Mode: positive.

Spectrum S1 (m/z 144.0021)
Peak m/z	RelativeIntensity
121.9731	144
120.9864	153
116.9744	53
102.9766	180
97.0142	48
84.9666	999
Reads as inorganic or metal-containing ion. Elutes at 8.9 min.

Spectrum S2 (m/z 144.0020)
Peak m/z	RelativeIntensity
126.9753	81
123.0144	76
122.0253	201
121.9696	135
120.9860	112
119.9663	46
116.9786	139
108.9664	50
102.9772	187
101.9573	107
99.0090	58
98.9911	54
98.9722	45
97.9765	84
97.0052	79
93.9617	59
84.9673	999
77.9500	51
Reads as inorganic or metal-containing ion. Elutes at 8.9 min.

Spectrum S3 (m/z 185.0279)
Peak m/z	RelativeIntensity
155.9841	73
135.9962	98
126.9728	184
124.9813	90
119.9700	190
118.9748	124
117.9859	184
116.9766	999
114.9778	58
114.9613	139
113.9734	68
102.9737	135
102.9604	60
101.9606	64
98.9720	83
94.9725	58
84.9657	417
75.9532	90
Reads as inorganic or metal-containing ion. This scan alone may not settle the call. Elutes at 8.9 min.

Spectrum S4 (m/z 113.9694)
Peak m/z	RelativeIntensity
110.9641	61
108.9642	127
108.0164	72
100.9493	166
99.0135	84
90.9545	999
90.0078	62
Reads as inorganic or metal-containing ion. This scan alone may not settle the call. Elutes at 8.9 min.

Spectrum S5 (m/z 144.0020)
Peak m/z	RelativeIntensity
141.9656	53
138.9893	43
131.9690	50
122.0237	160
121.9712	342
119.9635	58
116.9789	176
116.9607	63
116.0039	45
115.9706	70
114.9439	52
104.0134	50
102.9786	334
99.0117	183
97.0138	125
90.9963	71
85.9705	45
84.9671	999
Reads as inorganic or metal-containing ion. This scan alone may not settle the call. Elutes at 8.9 min.

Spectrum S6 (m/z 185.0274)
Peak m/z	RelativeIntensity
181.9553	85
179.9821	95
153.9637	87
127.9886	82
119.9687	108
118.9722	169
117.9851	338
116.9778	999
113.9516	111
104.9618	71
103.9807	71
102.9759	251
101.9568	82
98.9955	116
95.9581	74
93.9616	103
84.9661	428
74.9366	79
Reads as inorganic or metal-containing ion. This scan alone may not settle the call. Elutes at 8.9 min.

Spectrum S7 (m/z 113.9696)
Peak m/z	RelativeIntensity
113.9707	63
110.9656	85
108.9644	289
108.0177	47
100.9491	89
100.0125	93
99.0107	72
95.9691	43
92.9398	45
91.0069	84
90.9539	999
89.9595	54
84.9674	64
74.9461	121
Reads as inorganic or metal-containing ion. This scan alone may not settle the call. Elutes at 8.9 min.

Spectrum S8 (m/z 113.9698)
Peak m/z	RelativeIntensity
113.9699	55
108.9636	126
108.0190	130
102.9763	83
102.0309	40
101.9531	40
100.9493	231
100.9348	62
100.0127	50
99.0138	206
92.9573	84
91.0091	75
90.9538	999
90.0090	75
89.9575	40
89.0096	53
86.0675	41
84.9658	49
Reads as inorganic or metal-containing ion. This scan alone may not settle the call. Elutes at 9.0 min.

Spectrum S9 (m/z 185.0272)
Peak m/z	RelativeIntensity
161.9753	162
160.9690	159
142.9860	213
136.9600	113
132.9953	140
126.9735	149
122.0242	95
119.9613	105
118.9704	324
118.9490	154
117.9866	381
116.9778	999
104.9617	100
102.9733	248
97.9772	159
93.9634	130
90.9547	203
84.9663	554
Reads as inorganic or metal-containing ion. This scan alone may not settle the call. Elutes at 9.0 min.

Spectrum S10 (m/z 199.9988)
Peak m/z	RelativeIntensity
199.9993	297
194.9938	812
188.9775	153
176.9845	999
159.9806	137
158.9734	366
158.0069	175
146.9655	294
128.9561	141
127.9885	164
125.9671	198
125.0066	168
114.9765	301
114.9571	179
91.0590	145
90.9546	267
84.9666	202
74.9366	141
Reads as inorganic or metal-containing ion. This scan alone may not settle the call. Elutes at 9.0 min.

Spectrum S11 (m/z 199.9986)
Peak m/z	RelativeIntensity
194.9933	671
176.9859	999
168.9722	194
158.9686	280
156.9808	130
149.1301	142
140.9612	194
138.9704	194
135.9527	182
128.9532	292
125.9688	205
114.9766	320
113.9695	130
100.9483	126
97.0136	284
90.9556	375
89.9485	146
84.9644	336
Reads as inorganic or metal-containing ion. This scan alone may not settle the call. Elutes at 9.0 min.

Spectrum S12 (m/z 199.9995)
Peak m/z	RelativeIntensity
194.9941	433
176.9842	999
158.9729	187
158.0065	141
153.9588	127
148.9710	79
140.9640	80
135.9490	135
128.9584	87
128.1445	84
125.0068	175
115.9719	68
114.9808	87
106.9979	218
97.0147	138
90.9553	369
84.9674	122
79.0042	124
Reads as inorganic or metal-containing ion. Elutes at 9.0 min.

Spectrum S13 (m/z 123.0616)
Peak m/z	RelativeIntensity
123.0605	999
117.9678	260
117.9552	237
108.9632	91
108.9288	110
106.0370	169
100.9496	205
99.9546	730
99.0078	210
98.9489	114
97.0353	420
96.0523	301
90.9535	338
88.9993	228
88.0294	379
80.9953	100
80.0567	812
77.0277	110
Neutral losses: HCN to 96.0523, HNCO to 80.0567. Elutes at 9.1 min.

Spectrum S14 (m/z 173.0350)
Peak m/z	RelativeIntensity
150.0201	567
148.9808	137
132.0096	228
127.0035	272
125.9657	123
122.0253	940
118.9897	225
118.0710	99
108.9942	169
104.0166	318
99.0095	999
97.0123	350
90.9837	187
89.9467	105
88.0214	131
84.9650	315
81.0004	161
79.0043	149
Unknown. Elutes at 9.1 min.

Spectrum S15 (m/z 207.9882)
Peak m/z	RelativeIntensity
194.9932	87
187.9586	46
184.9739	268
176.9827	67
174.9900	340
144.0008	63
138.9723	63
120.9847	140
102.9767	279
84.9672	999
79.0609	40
Reads as inorganic or metal-containing ion. Elutes at 9.1 min.

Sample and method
Mass spectrometer: impact
This injection: method: organic extract, LC-MS positive; run type: pooled QC
Project: Leishmania major ear infection Apr 2017
